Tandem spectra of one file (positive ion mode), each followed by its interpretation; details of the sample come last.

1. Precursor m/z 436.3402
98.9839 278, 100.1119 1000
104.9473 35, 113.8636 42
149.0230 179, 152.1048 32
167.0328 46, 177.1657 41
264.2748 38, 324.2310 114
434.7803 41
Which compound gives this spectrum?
Formula candidates: C26H46NO4+ (45% of fragment height). If right, neutral C26H45NO4, [M+H]+. Assuming C26H46NO4+: assigned ions: 167.0328 C8H7O4+, 149.0230 C8H5O3+, 100.1119 C6H14N+. tR 33.9 min.

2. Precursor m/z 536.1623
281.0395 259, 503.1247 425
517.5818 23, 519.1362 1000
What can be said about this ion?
Reads as siloxane background ion. This scan alone may not settle the call. Confidence 0.93. tR 33.3 min.

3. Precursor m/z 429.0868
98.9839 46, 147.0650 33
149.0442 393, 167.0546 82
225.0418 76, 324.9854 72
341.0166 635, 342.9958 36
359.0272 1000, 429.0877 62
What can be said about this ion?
Reads as siloxane background ion. Confidence 0.95. tR 33.1 min.

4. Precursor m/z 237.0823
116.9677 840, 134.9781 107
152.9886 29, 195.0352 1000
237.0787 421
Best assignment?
Reads as calcium adduct ion (CaC8H21O3S+). Confidence 0.93. tR 33.4 min.

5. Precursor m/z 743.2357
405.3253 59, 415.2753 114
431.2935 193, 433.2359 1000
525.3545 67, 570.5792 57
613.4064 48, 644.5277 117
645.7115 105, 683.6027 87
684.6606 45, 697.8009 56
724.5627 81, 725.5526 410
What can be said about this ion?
Tentative composition C33H43O19+. Confidence 0.66. tR 34.2 min.
Possible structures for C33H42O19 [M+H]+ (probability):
0.28 Troxerutin, CC1OC(OCC2OC(Oc3c(-c4ccc(OCCO)c(OCCO)c4)oc4cc(OCCO)cc(O)c4c3=O)C(O)C(O)C2O)C(O)C(O)C1O
0.72 other
Fragment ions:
433.2359 = C28H33O4+

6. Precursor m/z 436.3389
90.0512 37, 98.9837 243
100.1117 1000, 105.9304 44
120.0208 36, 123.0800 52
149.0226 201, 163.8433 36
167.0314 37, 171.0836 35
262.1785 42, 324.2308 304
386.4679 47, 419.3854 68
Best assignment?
Small ions: 100.1117 C6H14N+. Formula candidates: C26H46NO4+ (44% of fragment height). tR 32.9 min.

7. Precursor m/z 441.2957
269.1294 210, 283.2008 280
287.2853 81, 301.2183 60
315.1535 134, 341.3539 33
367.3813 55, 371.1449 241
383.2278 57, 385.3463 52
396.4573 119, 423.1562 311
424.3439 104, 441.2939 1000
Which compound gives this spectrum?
Tentative composition C26H42NaO4+. Another ion of the same compound would help confirm this. tR 33.0 min.

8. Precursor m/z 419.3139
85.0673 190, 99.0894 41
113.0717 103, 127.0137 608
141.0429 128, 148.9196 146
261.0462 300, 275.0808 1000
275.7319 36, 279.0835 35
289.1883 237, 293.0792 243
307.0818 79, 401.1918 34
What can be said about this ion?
Tentative composition C26H43O4+. This scan alone may not settle the call. Much of the strong signal is not assigned to this ion. tR 33.1 min.

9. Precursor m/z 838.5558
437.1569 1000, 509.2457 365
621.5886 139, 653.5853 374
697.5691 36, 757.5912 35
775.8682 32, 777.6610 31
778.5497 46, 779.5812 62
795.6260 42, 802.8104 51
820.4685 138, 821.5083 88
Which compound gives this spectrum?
Tentative composition C46H81NO10P+. This scan alone may not settle the call. Confidence 0.72. tR 33.6 min.
Fragment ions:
653.5853 = C44H77O3+ loss of C2H4NO7P

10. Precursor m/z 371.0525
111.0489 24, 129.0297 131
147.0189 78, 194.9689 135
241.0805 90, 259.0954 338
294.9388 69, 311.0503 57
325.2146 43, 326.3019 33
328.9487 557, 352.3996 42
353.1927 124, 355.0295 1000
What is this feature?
Reads as metal adduct ion. This scan alone may not settle the call. Confidence 0.75. tR 33.3 min.

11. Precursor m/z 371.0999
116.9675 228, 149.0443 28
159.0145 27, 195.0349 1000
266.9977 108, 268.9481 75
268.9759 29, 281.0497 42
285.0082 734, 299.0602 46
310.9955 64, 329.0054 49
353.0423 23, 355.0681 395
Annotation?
Reads as siloxane background ion. Confidence 0.95. tR 34.4 min.

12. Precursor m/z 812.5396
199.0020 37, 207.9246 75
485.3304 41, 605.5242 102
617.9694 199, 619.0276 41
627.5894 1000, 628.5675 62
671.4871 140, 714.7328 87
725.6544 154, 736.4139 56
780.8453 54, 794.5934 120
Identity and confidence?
Tentative composition C44H79NO10P+. tR 33.6 min.

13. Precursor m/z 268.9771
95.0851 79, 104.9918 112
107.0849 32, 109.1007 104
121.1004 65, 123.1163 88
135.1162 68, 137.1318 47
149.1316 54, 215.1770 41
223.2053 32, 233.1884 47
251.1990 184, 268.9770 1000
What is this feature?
No confident match or formula. tR 33.4 min.

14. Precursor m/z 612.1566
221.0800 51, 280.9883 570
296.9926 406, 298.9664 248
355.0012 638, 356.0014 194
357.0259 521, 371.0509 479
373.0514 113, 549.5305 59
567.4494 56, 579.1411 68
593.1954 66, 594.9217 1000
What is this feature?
Reads as siloxane background ion. This scan alone may not settle the call. Confidence 0.93. tR 33.4 min.

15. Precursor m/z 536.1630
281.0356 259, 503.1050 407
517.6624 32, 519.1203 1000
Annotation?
Reads as siloxane background ion. This scan alone may not settle the call. Confidence 0.93. tR 34.5 min.

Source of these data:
Organism or sample type: Mus musculus
Acquired on: LTQ Orbitrap Velos Pro
Run details: material: lung; time: 2 days; method: lipidomics LC-MS/MS positive mode, LTQ Orbitrap Velos Pro
Data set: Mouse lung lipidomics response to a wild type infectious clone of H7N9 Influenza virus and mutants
Tags: omics, lipidomics, H7N9
Repository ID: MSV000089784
